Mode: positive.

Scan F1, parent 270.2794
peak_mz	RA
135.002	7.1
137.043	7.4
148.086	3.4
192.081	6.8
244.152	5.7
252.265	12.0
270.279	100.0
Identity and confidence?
Best ion formula, uncertain: C17H36NO+. RT = 11.7 min

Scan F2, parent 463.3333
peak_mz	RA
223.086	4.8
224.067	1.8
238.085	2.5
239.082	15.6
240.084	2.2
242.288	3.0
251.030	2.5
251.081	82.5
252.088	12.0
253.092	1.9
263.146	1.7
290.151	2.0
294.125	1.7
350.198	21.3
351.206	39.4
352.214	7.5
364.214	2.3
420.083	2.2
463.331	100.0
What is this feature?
Tentatively 1,4-bis(octylamino)anthracene-9,10-dione, CCCCCCCCNc1ccc(NCCCCCCCC)c2c1C(=O)c1ccccc1C2=O or a related isomer (C30H42N2O2, [M+H]+). Likely class: Anthracenes. Estimated probability 0.52. RT = 11.8 min.
Peak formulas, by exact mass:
- 463.331 C30H43N2O2+ (precursor)
- 351.206 C22H27N2O2+ loss of C8H16
- 251.081 C15H11N2O2+
- 239.082 C14H11N2O2+
- 223.086 C14H11N2O+
Possible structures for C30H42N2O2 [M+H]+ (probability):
- 1,4-bis(octylamino)anthracene-9,10-dione, CCCCCCCCNc1ccc(NCCCCCCCC)c2c1C(=O)c1ccccc1C2=O, p=0.26
- 1,4-bis(2-ethylhexylamino)anthracene-9,10-dione, CCCCC(CC)CNc1ccc(NCC(CC)CCCC)c2c1C(=O)c1ccccc1C2=O, p=0.26
- not listed, p=0.48

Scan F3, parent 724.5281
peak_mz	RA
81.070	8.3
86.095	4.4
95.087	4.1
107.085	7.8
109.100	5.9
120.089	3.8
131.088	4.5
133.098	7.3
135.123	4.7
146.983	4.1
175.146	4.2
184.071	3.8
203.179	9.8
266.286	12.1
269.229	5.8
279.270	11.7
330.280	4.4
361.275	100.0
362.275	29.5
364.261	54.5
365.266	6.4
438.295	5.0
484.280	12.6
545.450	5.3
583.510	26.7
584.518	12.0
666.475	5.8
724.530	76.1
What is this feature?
A weak lead: PE O-36:5, C41H74NO7P, [M+H]+. Estimated probability 0.56. RT = 11.8 min.
Peak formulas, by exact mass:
- 724.530 C41H75NO7P+ (precursor)
- 584.518 C35H71NO3P+ loss of C6H4O4
- 583.510 C39H67O3+ loss of C2H8NO4P
- 484.280 C25H43NO6P+
- 438.295 C21H45NO6P+
- 361.275 C23H37O3+
- 330.280 C22H36NO+
- 279.270 C19H35O+
- 266.286 C18H36N+
- 203.179 C15H23+
- 146.983 C4H4O4P+
- 109.100 C8H13+
- 107.085 C8H11+
- 86.095 C5H12N+
- 81.070 C6H9+

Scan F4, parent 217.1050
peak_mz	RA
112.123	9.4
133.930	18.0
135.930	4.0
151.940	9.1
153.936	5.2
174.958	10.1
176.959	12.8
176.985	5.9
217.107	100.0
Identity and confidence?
Likely inorganic or metal-containing ion. A better scan would help confirm this. Estimated probability 0.76. RT = 11.8 min

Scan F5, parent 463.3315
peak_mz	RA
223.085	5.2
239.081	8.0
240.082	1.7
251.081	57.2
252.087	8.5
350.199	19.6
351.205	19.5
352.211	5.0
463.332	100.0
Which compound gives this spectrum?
Tentatively 1,4-bis(octylamino)anthracene-9,10-dione, CCCCCCCCNc1ccc(NCCCCCCCC)c2c1C(=O)c1ccccc1C2=O or a related isomer (C30H42N2O2, [M+H]+). Likely class: Anthracenes. Estimated probability 0.52. RT = 11.8 min.
Peak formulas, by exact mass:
- 463.332 C30H43N2O2+ (precursor)
- 351.205 C22H27N2O2+ loss of C8H16
- 251.081 C15H11N2O2+
- 239.081 C14H11N2O2+
- 223.085 C14H11N2O+
Possible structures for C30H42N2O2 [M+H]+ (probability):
- 1,4-bis(octylamino)anthracene-9,10-dione, CCCCCCCCNc1ccc(NCCCCCCCC)c2c1C(=O)c1ccccc1C2=O, p=0.26
- 1,4-bis(2-ethylhexylamino)anthracene-9,10-dione, CCCCC(CC)CNc1ccc(NCC(CC)CCCC)c2c1C(=O)c1ccccc1C2=O, p=0.26
- not listed, p=0.48

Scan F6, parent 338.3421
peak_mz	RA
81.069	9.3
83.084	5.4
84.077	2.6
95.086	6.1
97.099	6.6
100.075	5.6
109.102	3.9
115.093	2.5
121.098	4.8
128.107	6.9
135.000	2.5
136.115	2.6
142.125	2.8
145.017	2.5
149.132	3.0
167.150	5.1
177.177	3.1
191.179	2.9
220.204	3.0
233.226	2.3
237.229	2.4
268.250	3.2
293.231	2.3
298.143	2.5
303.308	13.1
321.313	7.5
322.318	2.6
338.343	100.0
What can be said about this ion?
Composition C22H44NO+; not identified further. RT = 11.9 min

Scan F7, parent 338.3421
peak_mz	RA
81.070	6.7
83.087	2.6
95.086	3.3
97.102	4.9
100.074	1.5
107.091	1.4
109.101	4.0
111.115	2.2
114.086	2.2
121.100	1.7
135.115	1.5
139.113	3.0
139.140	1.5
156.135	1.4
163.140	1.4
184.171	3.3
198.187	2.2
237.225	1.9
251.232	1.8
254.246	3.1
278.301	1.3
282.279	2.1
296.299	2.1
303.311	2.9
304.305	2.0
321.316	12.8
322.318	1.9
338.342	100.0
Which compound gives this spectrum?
Composition C22H44NO+; not identified further. RT = 11.9 min

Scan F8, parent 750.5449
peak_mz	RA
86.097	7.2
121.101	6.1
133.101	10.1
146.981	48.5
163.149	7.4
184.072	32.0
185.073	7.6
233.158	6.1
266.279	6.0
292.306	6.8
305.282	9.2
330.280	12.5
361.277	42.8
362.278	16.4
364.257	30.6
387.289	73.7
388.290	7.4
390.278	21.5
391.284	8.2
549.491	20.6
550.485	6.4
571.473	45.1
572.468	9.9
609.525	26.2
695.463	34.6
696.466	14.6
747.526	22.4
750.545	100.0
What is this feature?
Best ion formula, uncertain: C43H77NO7P+. Likely class: Glycerophospholipids. Estimated probability 0.84. RT = 12.0 min.
Peak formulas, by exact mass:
- 750.545 C43H77NO7P+ (precursor)
- 609.525 C41H69O3+ loss of C2H8NO4P
- 572.468 C36H62NO4+ loss of C7H15O3P
- 571.473 C37H63O4+ loss of C6H14NO3P
- 387.289 C25H39O3+
- 330.280 C22H36NO+
- 305.282 C21H37O+
- 184.072 C5H15NO4P+
- 163.149 C12H19+
- 133.101 C10H13+
- 121.101 C9H13+
- 86.097 C5H12N+

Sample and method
MS platform: maXis
Run type: pooled QC
Dataset: CalTech murine model autism study
